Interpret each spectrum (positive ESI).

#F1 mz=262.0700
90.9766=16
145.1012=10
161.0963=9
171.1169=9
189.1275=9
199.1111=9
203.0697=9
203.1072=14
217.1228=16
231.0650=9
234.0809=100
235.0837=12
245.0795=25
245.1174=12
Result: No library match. Formula: undetermined. It comes off at 6.2 min.

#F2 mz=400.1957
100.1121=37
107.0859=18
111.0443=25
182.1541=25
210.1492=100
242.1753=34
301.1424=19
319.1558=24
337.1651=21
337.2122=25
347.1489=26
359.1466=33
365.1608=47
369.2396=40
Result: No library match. Formula: undetermined. Mass differences fit H2O + NH3 to 365.1608. Low-mass fragments fit 107.0859 C8H11+, 100.1121 C6H14N+. It comes off at 6.2 min.

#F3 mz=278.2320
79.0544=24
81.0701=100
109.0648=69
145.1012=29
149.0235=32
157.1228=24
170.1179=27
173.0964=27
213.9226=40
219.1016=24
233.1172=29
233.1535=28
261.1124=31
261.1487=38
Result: Best ion formula, uncertain: C14H32NO4+. The call may need more than this one scan. It comes off at 6.3 min.

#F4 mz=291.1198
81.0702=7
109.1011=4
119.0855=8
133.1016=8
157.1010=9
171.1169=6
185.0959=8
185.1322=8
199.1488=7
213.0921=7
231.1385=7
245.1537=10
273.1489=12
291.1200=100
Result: Best ion formula, uncertain: C14H20NaO5+. Confidence 0.75. It comes off at 6.3 min.
Fragment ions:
- 81.0702 C6H9+
- 109.1011 C8H13+
- 119.0855 C9H11+
- 133.1016 C10H13+
- 157.1010 C12H13+
- 171.1169 C13H15+
- 185.0959 C13H13O+
- 213.0921 C14H13O2+ (H7NaO3 lost)
- 291.1200 precursor

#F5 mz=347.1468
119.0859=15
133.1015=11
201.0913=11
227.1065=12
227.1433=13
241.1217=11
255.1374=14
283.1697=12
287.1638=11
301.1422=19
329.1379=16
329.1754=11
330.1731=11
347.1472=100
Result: Best ion formula, uncertain: C17H24NaO6+. Another ion of the same compound would help confirm this. Confidence 0.90. It comes off at 6.3 min.
Fragment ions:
- 119.0859 C9H11+
- 133.1015 C10H13+
- 201.0913 C13H13O2+
- 227.1065 C15H15O2+
- 227.1433 C16H19O+
- 241.1217 C16H17O2+
- 301.1422 C16H22NaO4+ (CH2O2 lost)
- 329.1379 C17H22NaO5+ (H2O lost)
- 347.1472 precursor

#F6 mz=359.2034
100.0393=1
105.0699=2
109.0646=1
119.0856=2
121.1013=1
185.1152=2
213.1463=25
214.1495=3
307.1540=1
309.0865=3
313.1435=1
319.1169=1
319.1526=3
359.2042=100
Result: Best ion formula, uncertain: C16H32NaO7+. Another ion of the same compound would help confirm this. Confidence 0.52. It comes off at 6.3 min.
Fragment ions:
- 105.0699 C8H9+
- 109.0646 C7H9O+
- 119.0856 C9H11+
- 121.1013 C9H13+
- 185.1152 C8H18NaO3+
- 213.1463 C10H22NaO3+
- 359.2042 precursor

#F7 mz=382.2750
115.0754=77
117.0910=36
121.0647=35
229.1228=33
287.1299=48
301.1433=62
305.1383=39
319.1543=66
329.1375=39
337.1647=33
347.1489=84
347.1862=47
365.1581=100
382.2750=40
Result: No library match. Formula: undetermined. It comes off at 6.3 min.

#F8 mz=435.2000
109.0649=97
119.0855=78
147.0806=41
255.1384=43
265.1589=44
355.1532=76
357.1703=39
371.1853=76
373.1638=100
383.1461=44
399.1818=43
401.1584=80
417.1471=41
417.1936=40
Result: Best ion formula, uncertain: C23H31O8+. Confidence 0.80. It comes off at 6.3 min.
Fragment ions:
- 109.0649 C7H9O+
- 119.0855 C9H11+
- 147.0806 C10H11O+
- 255.1384 C17H19O2+
- 265.1589 C19H21O+
- 355.1532 C21H23O5+ (C2H8O3 lost)
- 357.1703 C21H25O5+ (C2H6O3 lost)
- 371.1853 C22H27O5+ (CH2O2 + H2O lost)
- 373.1638 C21H25O6+ (C2H6O2 lost)
- 399.1818 C23H27O6+ (2 H2O lost)
- 401.1584 C22H25O7+ (CH6O lost)
- 417.1936 C23H29O7+ (H2O lost)

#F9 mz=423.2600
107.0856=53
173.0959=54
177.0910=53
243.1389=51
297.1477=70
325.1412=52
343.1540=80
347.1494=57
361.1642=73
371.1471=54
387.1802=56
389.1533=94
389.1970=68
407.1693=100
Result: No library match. Formula: undetermined. Low-mass fragments fit 107.0856 C8H11+. It comes off at 6.4 min.

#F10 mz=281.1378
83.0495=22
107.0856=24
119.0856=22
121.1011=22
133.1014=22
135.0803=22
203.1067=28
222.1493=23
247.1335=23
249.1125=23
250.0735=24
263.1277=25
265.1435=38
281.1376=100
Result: Ion formula C15H21O5+; adduct and structure open. Confidence 0.97. It comes off at 6.4 min.
Fragment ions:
- 83.0495 C5H7O+
- 107.0856 C8H11+
- 119.0856 C9H11+
- 121.1011 C9H13+
- 133.1014 C10H13+
- 135.0803 C9H11O+
- 203.1067 C13H15O2+ (C2H6O3 lost)
- 249.1125 C14H17O4+ (CH4O lost)
- 263.1277 C15H19O4+ (H2O lost)
- 281.1376 precursor

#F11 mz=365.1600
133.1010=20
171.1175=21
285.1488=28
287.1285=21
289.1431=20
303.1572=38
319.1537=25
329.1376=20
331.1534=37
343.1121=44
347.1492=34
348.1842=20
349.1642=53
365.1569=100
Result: Likely formula C19H24O7 ([M+H]+, ion C19H25O7+). Confidence 0.72. It comes off at 6.5 min.
Fragment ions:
- 133.1010 C10H13+
- 171.1175 C13H15+
- 285.1488 C18H21O3+ (CH4O4 lost)
- 287.1285 C17H19O4+ (C2H6O3 lost)
- 289.1431 C17H21O4+ (C2H4O3 lost)
- 303.1572 C18H23O4+ (CH2O3 lost)
- 319.1537 C18H23O5+ (CH2O2 lost)
- 329.1376 C19H21O5+ (2 H2O lost)
- 347.1492 C19H23O6+ (H2O lost)
- 365.1569 precursor

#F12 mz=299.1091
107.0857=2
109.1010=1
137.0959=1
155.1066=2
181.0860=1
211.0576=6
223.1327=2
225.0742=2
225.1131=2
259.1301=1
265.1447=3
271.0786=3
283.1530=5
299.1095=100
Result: Likely Triethyl citrate, CCOC(=O)CC(O)(CC(=O)OCC)C(=O)OCC (C12H20O7, [M+Na]+). Likely class: Carboxylic acids and derivatives. Another ion of the same compound would help confirm this. Confidence 0.86. It comes off at 6.5 min.
Fragment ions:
- 107.0857 C8H11+
- 109.1010 C8H13+
- 137.0959 C9H13O+
- 155.1066 C9H15O2+
- 181.0860 C10H13O3+
- 211.0576 C8H12NaO5+ (C4H8O2 lost)
- 225.0742 C9H14NaO5+ (C3H6O2 lost)
- 225.1131 C12H17O4+ (H3NaO3 lost)
- 271.0786 C10H16NaO7+ (C2H4 lost)
- 299.1095 precursor

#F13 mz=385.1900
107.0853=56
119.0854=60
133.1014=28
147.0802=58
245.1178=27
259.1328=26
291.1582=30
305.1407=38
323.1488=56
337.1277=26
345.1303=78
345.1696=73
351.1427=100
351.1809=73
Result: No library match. Formula: undetermined. Low-mass fragments fit 133.1014 C10H13+, 119.0854 C9H11+, 107.0853 C8H11+. It comes off at 6.5 min.

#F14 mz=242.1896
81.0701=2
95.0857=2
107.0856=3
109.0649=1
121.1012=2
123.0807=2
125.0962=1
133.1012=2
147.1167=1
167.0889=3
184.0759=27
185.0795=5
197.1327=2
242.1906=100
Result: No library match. Formula: undetermined. Low-mass fragments fit 133.1012 C10H13+, 121.1012 C9H13+, 107.0856 C8H11+, 95.0857 C7H11+, 81.0701 C6H9+. It comes off at 6.6 min.

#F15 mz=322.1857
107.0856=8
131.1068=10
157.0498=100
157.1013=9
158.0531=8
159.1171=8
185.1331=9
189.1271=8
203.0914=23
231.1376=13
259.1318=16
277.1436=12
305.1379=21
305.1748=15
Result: Likely formula C14H24O7 ([M+NH4]+, ion C14H28NO7+). This scan alone may not settle the call. Confidence 0.85. It comes off at 6.6 min.
Fragment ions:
- 107.0856 C8H11+
- 131.1068 C7H15O2+
- 157.0498 C7H9O4+
- 157.1013 C12H13+
- 159.1171 C12H15+
- 189.1271 C13H17O+
- 203.0914 C9H15O5+

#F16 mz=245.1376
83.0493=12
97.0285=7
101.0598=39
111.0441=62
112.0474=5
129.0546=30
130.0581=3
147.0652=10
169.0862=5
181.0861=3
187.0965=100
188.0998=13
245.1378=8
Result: Ion formula C12H21O5+; adduct and structure open. This scan alone may not settle the call. Confidence 0.92. It comes off at 6.6 min.
Fragment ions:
- 83.0493 C5H7O+
- 97.0285 C5H5O2+
- 101.0598 C5H9O2+
- 111.0441 C6H7O2+
- 129.0546 C6H9O3+
- 147.0652 C6H11O4+ (C6H10O lost)
- 169.0862 C9H13O3+ (C3H8O2 lost)
- 187.0965 C9H15O4+ (C3H6O lost)
- 245.1378 precursor

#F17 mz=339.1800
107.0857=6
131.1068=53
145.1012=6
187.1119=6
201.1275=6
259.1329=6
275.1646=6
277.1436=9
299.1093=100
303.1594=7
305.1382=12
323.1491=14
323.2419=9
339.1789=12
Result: Best ion formula, uncertain: C18H27O6+. Some main peaks are unassigned, so the spectrum may be mixed. It comes off at 6.7 min.

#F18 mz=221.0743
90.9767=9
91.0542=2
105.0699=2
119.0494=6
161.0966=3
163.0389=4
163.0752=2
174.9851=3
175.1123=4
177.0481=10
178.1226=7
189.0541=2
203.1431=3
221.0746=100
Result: [M+H]+ of C11H12N2OS; a weak lead is 2-(4-Morpholinyl)benzothiazole, c1ccc2sc(N3CCOCC3)nc2c1 or something close to it. It comes off at 6.7 min.

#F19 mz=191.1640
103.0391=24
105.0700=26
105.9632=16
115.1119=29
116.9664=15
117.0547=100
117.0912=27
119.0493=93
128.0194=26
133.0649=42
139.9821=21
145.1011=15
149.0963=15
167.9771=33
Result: Likely formula C10H22O3 ([M+H]+, ion C10H23O3+). Some main peaks are unassigned, so the spectrum may be mixed. It comes off at 6.7 min.

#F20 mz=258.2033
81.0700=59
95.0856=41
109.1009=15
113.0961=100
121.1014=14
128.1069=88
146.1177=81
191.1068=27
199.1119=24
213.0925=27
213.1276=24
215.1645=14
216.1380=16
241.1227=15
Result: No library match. Formula: undetermined. It comes off at 6.8 min.

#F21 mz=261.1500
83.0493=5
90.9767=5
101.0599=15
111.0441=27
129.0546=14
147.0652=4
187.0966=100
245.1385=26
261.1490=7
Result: Best ion formula, uncertain: C16H21O3+. Possibly formed in the source. Some main peaks are unassigned, so the spectrum may be mixed. It comes off at 6.8 min.

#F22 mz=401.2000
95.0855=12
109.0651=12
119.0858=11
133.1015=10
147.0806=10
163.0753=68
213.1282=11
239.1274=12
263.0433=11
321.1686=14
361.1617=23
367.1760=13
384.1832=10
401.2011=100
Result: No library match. Formula: undetermined. Low-mass fragments fit 133.1015 C10H13+, 119.0858 C9H11+, 95.0855 C7H11+. It comes off at 6.8 min.

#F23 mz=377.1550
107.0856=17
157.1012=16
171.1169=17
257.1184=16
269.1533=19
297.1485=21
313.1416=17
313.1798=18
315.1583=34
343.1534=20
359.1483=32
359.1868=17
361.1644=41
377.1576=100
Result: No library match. Formula candidates: C18H26NaO7+ (71% of fragment height); C15H30KO8+ (73% of fragment height). Low-mass fragments fit 171.1169 C13H15+, 157.1012 C12H13+, 107.0856 C8H11+. It comes off at 6.8 min.

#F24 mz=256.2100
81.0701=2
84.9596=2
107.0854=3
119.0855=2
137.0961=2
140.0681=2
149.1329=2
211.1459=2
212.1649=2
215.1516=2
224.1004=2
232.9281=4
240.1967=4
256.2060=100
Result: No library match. Formula: undetermined. Low-mass fragments fit 81.0701 C6H9+. It comes off at 6.8 min.

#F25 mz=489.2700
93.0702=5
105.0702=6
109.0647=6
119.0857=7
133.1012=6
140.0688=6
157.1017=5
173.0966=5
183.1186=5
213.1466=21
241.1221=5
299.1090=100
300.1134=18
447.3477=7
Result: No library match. Formula: undetermined. Low-mass fragments fit 157.1017 C12H13+, 133.1012 C10H13+, 119.0857 C9H11+, 105.0702 C8H9+, 93.0702 C7H9+. It comes off at 6.9 min.

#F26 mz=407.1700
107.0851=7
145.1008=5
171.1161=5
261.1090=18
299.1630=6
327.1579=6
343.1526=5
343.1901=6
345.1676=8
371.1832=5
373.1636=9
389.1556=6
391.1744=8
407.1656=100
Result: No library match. Formula candidates: C19H28NaO8+ (91% of fragment height). Mass differences fit CH2O2 + H2O to 343.1526. Low-mass fragments fit 145.1008 C11H13+, 107.0851 C8H11+. It comes off at 6.9 min.

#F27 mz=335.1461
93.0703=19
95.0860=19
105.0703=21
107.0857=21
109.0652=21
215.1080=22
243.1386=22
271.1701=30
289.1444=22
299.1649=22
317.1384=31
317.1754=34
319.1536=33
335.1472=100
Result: Best ion formula, uncertain: C16H24NaO6+. Confidence 0.74. It comes off at 6.9 min.
Fragment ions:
- 93.0703 C7H9+
- 95.0860 C7H11+
- 105.0703 C8H9+
- 107.0857 C8H11+
- 109.0652 C7H9O+
- 215.1080 C14H15O2+
- 243.1386 C16H19O2+ (H5NaO4 lost)
- 335.1472 precursor

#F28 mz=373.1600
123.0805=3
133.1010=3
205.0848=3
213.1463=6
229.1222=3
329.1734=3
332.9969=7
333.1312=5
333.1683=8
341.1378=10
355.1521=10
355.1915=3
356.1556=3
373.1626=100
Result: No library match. Formula candidates: C19H26NaO6+ (85% of fragment height); C16H30KO7+ (79% of fragment height). Low-mass fragments fit 133.1010 C10H13+. It comes off at 6.9 min.

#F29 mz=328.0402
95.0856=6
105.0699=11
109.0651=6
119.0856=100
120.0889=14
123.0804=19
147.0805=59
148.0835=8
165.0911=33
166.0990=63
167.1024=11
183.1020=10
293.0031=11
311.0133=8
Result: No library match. Formula: undetermined. Mass differences fit H2O + NH3 to 293.0031. Low-mass fragments fit 119.0856 C9H11+, 105.0699 C8H9+, 95.0856 C7H11+. It comes off at 6.9 min.

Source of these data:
Source given for the study: environmental samples
Acquired on: Q Exactive
Preparation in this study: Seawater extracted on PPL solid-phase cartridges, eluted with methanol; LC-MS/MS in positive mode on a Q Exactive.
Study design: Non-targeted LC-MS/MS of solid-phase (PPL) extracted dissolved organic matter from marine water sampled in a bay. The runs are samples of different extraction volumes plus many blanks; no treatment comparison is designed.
Extract: PPL solid-phase extraction
Material: seawater dissolved organic matter
Method: positive mode
Data set: Marine DOM Hawaii K-Bay Survey
MassIVE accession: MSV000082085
